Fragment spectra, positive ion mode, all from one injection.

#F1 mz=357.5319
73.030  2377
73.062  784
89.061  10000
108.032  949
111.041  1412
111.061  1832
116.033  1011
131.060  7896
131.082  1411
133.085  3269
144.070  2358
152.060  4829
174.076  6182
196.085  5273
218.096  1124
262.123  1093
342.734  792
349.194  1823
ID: Formula: undetermined. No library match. RT = 676 s

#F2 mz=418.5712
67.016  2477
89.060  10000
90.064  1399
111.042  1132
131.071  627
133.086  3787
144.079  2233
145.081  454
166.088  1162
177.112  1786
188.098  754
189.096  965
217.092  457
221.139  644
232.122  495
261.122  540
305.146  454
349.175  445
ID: Formula: undetermined. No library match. RT = 700 s

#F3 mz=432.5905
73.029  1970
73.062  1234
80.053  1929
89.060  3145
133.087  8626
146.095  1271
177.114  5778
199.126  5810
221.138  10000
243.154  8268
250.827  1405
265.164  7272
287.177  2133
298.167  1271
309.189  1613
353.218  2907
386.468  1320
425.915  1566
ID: Formula: undetermined. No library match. RT = 708 s

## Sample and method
Source: Mus musculus
MS platform: 6545 Q-TOF LC/MS
Sample metadata: material: bronchoalveolar lavage fluid; extract: chloroform-methanol-water (1:3:1); health: ARDS model; treatment: sham (no EV treatment); latitude and longitude as deposited: 40.00 N, 83.02 W
Project: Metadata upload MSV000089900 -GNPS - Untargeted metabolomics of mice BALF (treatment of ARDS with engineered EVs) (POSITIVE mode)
